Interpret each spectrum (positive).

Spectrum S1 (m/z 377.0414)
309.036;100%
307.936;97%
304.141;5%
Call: Likely inorganic or metal-containing ion. This scan alone may not settle the call. Observed at 950 s. CE 35.

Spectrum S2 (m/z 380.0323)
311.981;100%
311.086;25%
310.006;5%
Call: Likely inorganic or metal-containing ion. This scan alone may not settle the call. Observed at 930 s. CE 35.

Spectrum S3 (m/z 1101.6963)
1083.404;27%
1043.407;18%
892.385;6%
891.432;4%
665.246;100% C33H37N4O11+
664.617;5%
647.326;25%
607.223;9%
514.281;4%
504.236;4%
486.281;10%
485.309;17%
391.377;4%
339.228;5%
Call: [M+H]+ of C60H92N8O11; a weak lead is Aureobasidin A, CCC(C)C1NC(=O)C2CCCN2C(=O)C(Cc2ccccc2)N(C)C(=O)C(Cc2ccccc2)NC(=O)C(C(C)C)N(C)C(=O)C(C(C)CC)OC(=O)C(C(C)(C)O)N(C)C(=O)C(CC(C)C)NC(=O)C(C(C)C)N(C)C1=O or something close to it. Observed at 922 s. CE 35.
Possible structures for C60H92N8O11 [M+H]+ (probability): Aureobasidin A, CCC(C)C1NC(=O)C2CCCN2C(=O)C(Cc2ccccc2)N(C)C(=O)C(Cc2ccccc2)NC(=O)C(C(C)C)N(C)C(=O)C(C(C)CC)OC(=O)C(C(C)(C)O)N(C)C(=O)C(CC(C)C)NC(=O)C(C(C)C)N(C)C1=O: 0.56 | CCC(C)C1OC(=O)C(C(C)(C)O)N(C)C(=O)C(CC(C)C)NC(=O)C(C(C)C)N(C)C(=O)C(CC(C)C)NC(=O)C2CCCN2C(=O)C(Cc2ccccc2)N(C)C(=O)C(Cc2ccccc2)NC(=O)C(C(C)C)N(C)C1=O: 0.04 | not listed: 0.40

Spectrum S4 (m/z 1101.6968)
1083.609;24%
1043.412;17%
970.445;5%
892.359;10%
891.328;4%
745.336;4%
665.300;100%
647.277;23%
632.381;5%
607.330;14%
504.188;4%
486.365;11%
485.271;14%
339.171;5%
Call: [M+H]+ of C60H92N8O11; a weak lead is Aureobasidin A, CCC(C)C1NC(=O)C2CCCN2C(=O)C(Cc2ccccc2)N(C)C(=O)C(Cc2ccccc2)NC(=O)C(C(C)C)N(C)C(=O)C(C(C)CC)OC(=O)C(C(C)(C)O)N(C)C(=O)C(CC(C)C)NC(=O)C(C(C)C)N(C)C1=O or something close to it. Observed at 930 s. CE 35.

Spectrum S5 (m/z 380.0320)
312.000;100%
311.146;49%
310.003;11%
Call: Likely inorganic or metal-containing ion. This scan alone may not settle the call. Observed at 977 s. CE 35.

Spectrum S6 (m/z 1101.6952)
1083.657;18%
1043.300;16%
892.405;4%
891.436;6%
745.230;5%
665.326;100%
664.721;4%
647.176;28%
632.159;5%
607.205;14% C30H31N4O10+
486.217;8%
485.305;14%
391.250;4%
339.241;5%
Call: [M+H]+ of C60H92N8O11; a weak lead is Aureobasidin A, CCC(C)C1NC(=O)C2CCCN2C(=O)C(Cc2ccccc2)N(C)C(=O)C(Cc2ccccc2)NC(=O)C(C(C)C)N(C)C(=O)C(C(C)CC)OC(=O)C(C(C)(C)O)N(C)C(=O)C(CC(C)C)NC(=O)C(C(C)C)N(C)C1=O or something close to it. Observed at 953 s. CE 35.
Possible structures for C60H92N8O11 [M+H]+ (probability): Aureobasidin A, CCC(C)C1NC(=O)C2CCCN2C(=O)C(Cc2ccccc2)N(C)C(=O)C(Cc2ccccc2)NC(=O)C(C(C)C)N(C)C(=O)C(C(C)CC)OC(=O)C(C(C)(C)O)N(C)C(=O)C(CC(C)C)NC(=O)C(C(C)C)N(C)C1=O: 0.56 | not listed: 0.44

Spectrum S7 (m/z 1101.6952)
1083.511;24%
1043.396;19%
970.384;5%
892.281;6%
891.350;5%
665.304;100%
647.339;23%
632.174;5%
607.239;12%
504.138;6%
486.325;10%
485.347;13%
391.360;4% C26H47O2+
339.207;6%
Call: [M+H]+ of C60H92N8O11; a weak lead is Aureobasidin A, CCC(C)C1NC(=O)C2CCCN2C(=O)C(Cc2ccccc2)N(C)C(=O)C(Cc2ccccc2)NC(=O)C(C(C)C)N(C)C(=O)C(C(C)CC)OC(=O)C(C(C)(C)O)N(C)C(=O)C(CC(C)C)NC(=O)C(C(C)C)N(C)C1=O or something close to it. Observed at 942 s. CE 35.

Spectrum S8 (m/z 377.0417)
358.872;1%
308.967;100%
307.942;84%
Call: Likely inorganic or metal-containing ion. Observed at 954 s. CE 35.

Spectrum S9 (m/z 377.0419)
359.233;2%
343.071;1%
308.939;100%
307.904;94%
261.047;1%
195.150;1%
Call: Likely inorganic or metal-containing ion. Observed at 982 s. CE 35.

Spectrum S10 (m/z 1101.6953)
1083.479;22%
1043.416;16%
988.477;4%
970.379;4%
892.407;7%
891.646;4%
665.192;100% C29H29N8O11+
647.220;27%
637.288;4%
607.289;12%
504.310;5%
486.320;13%
485.248;12%
339.158;7%
Call: Ion formula probably C60H93N8O11+. Observed at 975 s. CE 35.
Possible structures for C60H92N8O11 [M+H]+ (probability): Aureobasidin A, CCC(C)C1NC(=O)C2CCCN2C(=O)C(Cc2ccccc2)N(C)C(=O)C(Cc2ccccc2)NC(=O)C(C(C)C)N(C)C(=O)C(C(C)CC)OC(=O)C(C(C)(C)O)N(C)C(=O)C(CC(C)C)NC(=O)C(C(C)C)N(C)C1=O: 0.30 | not listed: 0.70

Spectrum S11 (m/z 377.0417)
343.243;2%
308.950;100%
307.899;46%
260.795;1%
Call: Likely inorganic or metal-containing ion. This scan alone may not settle the call. Observed at 984 s. CE 35.

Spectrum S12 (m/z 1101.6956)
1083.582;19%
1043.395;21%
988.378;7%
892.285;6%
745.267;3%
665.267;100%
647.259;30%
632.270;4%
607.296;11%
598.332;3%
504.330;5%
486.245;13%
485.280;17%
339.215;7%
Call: [M+H]+ of C60H92N8O11; a weak lead is Aureobasidin A, CCC(C)C1NC(=O)C2CCCN2C(=O)C(Cc2ccccc2)N(C)C(=O)C(Cc2ccccc2)NC(=O)C(C(C)C)N(C)C(=O)C(C(C)CC)OC(=O)C(C(C)(C)O)N(C)C(=O)C(CC(C)C)NC(=O)C(C(C)C)N(C)C1=O or something close to it. Observed at 967 s. CE 35.
Possible structures for C60H92N8O11 [M+H]+ (probability): Aureobasidin A, CCC(C)C1NC(=O)C2CCCN2C(=O)C(Cc2ccccc2)N(C)C(=O)C(Cc2ccccc2)NC(=O)C(C(C)C)N(C)C(=O)C(C(C)CC)OC(=O)C(C(C)(C)O)N(C)C(=O)C(CC(C)C)NC(=O)C(C(C)C)N(C)C1=O: 0.32 | not listed: 0.68

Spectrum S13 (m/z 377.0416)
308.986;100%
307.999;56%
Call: Likely inorganic or metal-containing ion. This scan alone may not settle the call. Observed at 945 s. CE 35.

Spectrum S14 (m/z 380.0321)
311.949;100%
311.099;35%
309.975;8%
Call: Likely inorganic or metal-containing ion. This scan alone may not settle the call. Observed at 929 s. CE 35.

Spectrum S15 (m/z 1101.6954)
1083.600;27%
1043.317;21%
892.477;6% C46H66N7O11+
891.608;5%
834.469;4%
745.354;5%
665.255;100% C32H37N6O10+
647.306;30%
632.297;6%
607.342;13%
486.282;9%
485.278;16%
391.312;4%
339.133;9%
Call: [M+H]+ of C60H92N8O11; a weak lead is Aureobasidin A, CCC(C)C1NC(=O)C2CCCN2C(=O)C(Cc2ccccc2)N(C)C(=O)C(Cc2ccccc2)NC(=O)C(C(C)C)N(C)C(=O)C(C(C)CC)OC(=O)C(C(C)(C)O)N(C)C(=O)C(CC(C)C)NC(=O)C(C(C)C)N(C)C1=O or something close to it. Observed at 934 s. CE 35.
Possible structures for C60H92N8O11 [M+H]+ (probability): Aureobasidin A, CCC(C)C1NC(=O)C2CCCN2C(=O)C(Cc2ccccc2)N(C)C(=O)C(Cc2ccccc2)NC(=O)C(C(C)C)N(C)C(=O)C(C(C)CC)OC(=O)C(C(C)(C)O)N(C)C(=O)C(CC(C)C)NC(=O)C(C(C)C)N(C)C1=O: 0.32 | not listed: 0.68

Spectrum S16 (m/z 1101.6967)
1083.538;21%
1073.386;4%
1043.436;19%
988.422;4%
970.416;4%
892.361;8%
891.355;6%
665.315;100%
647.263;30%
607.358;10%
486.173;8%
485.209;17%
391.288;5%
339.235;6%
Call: [M+H]+ of C60H92N8O11; a weak lead is Aureobasidin A, CCC(C)C1NC(=O)C2CCCN2C(=O)C(Cc2ccccc2)N(C)C(=O)C(Cc2ccccc2)NC(=O)C(C(C)C)N(C)C(=O)C(C(C)CC)OC(=O)C(C(C)(C)O)N(C)C(=O)C(CC(C)C)NC(=O)C(C(C)C)N(C)C1=O or something close to it. Observed at 977 s. CE 35.
Possible structures for C60H92N8O11 [M+H]+ (probability): Aureobasidin A, CCC(C)C1NC(=O)C2CCCN2C(=O)C(Cc2ccccc2)N(C)C(=O)C(Cc2ccccc2)NC(=O)C(C(C)C)N(C)C(=O)C(C(C)CC)OC(=O)C(C(C)(C)O)N(C)C(=O)C(CC(C)C)NC(=O)C(C(C)C)N(C)C1=O: 0.56 | not listed: 0.44

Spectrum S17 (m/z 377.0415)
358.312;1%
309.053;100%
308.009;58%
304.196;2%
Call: Likely inorganic or metal-containing ion. This scan alone may not settle the call. Observed at 952 s. CE 35.

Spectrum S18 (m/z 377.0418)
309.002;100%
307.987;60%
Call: Likely inorganic or metal-containing ion. This scan alone may not settle the call. Observed at 966 s. CE 35.

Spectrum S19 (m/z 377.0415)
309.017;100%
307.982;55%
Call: Likely inorganic or metal-containing ion. This scan alone may not settle the call. Observed at 986 s. CE 35.

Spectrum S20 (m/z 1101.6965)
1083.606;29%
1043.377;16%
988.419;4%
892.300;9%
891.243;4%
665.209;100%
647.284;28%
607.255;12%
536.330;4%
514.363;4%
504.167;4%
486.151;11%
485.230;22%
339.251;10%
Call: [M+H]+ of C60H92N8O11; a weak lead is Aureobasidin A, CCC(C)C1NC(=O)C2CCCN2C(=O)C(Cc2ccccc2)N(C)C(=O)C(Cc2ccccc2)NC(=O)C(C(C)C)N(C)C(=O)C(C(C)CC)OC(=O)C(C(C)(C)O)N(C)C(=O)C(CC(C)C)NC(=O)C(C(C)C)N(C)C1=O or something close to it. Observed at 965 s. CE 35.

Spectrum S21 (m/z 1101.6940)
1083.600;24%
1043.219;21%
988.359;5%
970.476;4%
892.454;5%
665.242;100% C33H37N4O11+
647.236;25%
607.298;12%
514.206;4%
504.268;7%
486.262;10%
485.242;18%
391.209;4%
339.282;6%
Call: [M+H]+ of C60H92N8O11; a weak lead is Aureobasidin A, CCC(C)C1NC(=O)C2CCCN2C(=O)C(Cc2ccccc2)N(C)C(=O)C(Cc2ccccc2)NC(=O)C(C(C)C)N(C)C(=O)C(C(C)CC)OC(=O)C(C(C)(C)O)N(C)C(=O)C(CC(C)C)NC(=O)C(C(C)C)N(C)C1=O or something close to it. Observed at 961 s. CE 35.
Possible structures for C60H92N8O11 [M+H]+ (probability): Aureobasidin A, CCC(C)C1NC(=O)C2CCCN2C(=O)C(Cc2ccccc2)N(C)C(=O)C(Cc2ccccc2)NC(=O)C(C(C)C)N(C)C(=O)C(C(C)CC)OC(=O)C(C(C)(C)O)N(C)C(=O)C(CC(C)C)NC(=O)C(C(C)C)N(C)C1=O: 0.56 | not listed: 0.44

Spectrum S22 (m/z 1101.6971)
1083.573;23%
1043.431;16%
988.502;6%
892.451;5%
891.463;5% C45H63N8O11+
834.396;3%
665.337;100%
647.234;21% C33H35N4O10+
607.314;11%
598.343;3%
504.255;5%
486.212;6%
485.238;14%
339.226;5%
Call: [M+H]+ of C60H92N8O11; a weak lead is Aureobasidin A, CCC(C)C1NC(=O)C2CCCN2C(=O)C(Cc2ccccc2)N(C)C(=O)C(Cc2ccccc2)NC(=O)C(C(C)C)N(C)C(=O)C(C(C)CC)OC(=O)C(C(C)(C)O)N(C)C(=O)C(CC(C)C)NC(=O)C(C(C)C)N(C)C1=O or something close to it. Observed at 938 s. CE 35.
Possible structures for C60H92N8O11 [M+H]+ (probability): Aureobasidin A, CCC(C)C1NC(=O)C2CCCN2C(=O)C(Cc2ccccc2)N(C)C(=O)C(Cc2ccccc2)NC(=O)C(C(C)C)N(C)C(=O)C(C(C)CC)OC(=O)C(C(C)(C)O)N(C)C(=O)C(CC(C)C)NC(=O)C(C(C)C)N(C)C1=O: 0.56 | not listed: 0.44

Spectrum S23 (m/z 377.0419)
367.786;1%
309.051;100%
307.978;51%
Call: Likely inorganic or metal-containing ion. This scan alone may not settle the call. Observed at 961 s. CE 35.

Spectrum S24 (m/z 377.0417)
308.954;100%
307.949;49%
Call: Likely inorganic or metal-containing ion. This scan alone may not settle the call. Observed at 956 s. CE 35.

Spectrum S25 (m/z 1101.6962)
1083.595;26%
1043.319;18%
892.355;4%
891.416;6%
745.508;4%
665.278;100% C34H41N4O10+
647.235;25% C33H35N4O10+
632.263;5%
607.305;10%
514.161;3%
504.249;5%
486.188;9%
485.281;16%
339.275;7% C18H35N4O2+
Call: [M+H]+ of C60H92N8O11; a weak lead is Aureobasidin A, CCC(C)C1NC(=O)C2CCCN2C(=O)C(Cc2ccccc2)N(C)C(=O)C(Cc2ccccc2)NC(=O)C(C(C)C)N(C)C(=O)C(C(C)CC)OC(=O)C(C(C)(C)O)N(C)C(=O)C(CC(C)C)NC(=O)C(C(C)C)N(C)C1=O or something close to it. Observed at 951 s. CE 35.

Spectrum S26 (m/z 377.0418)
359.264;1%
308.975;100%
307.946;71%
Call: Likely inorganic or metal-containing ion. This scan alone may not settle the call. Observed at 960 s. CE 35.

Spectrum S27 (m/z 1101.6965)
1083.540;28%
1043.367;18%
988.461;4%
892.330;8%
891.414;5%
665.223;100% C31H33N6O11+
647.324;29%
632.257;3%
607.223;11%
598.396;3%
504.172;5%
486.328;8%
485.252;17%
339.294;4%
Call: [M+H]+ of C60H92N8O11; a weak lead is Aureobasidin A, CCC(C)C1NC(=O)C2CCCN2C(=O)C(Cc2ccccc2)N(C)C(=O)C(Cc2ccccc2)NC(=O)C(C(C)C)N(C)C(=O)C(C(C)CC)OC(=O)C(C(C)(C)O)N(C)C(=O)C(CC(C)C)NC(=O)C(C(C)C)N(C)C1=O or something close to it. Observed at 936 s. CE 35.

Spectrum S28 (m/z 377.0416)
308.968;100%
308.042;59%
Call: Likely inorganic or metal-containing ion. This scan alone may not settle the call. Observed at 957 s. CE 35.

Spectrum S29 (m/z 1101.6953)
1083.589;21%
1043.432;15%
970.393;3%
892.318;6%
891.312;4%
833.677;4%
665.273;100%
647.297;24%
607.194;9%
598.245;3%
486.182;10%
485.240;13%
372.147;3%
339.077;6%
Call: [M+H]+ of C60H92N8O11; a weak lead is Aureobasidin A, CCC(C)C1NC(=O)C2CCCN2C(=O)C(Cc2ccccc2)N(C)C(=O)C(Cc2ccccc2)NC(=O)C(C(C)C)N(C)C(=O)C(C(C)CC)OC(=O)C(C(C)(C)O)N(C)C(=O)C(CC(C)C)NC(=O)C(C(C)C)N(C)C1=O or something close to it. Observed at 927 s. CE 35.

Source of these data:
Study organism: Spinacia oleracea
Acquired on: LTQ-FT (Thermo Fisher Scientific)
This injection: organism: Spinacia oleracea; cultivar: Wasesaradaakari; tissue: leaf; treatment: no film
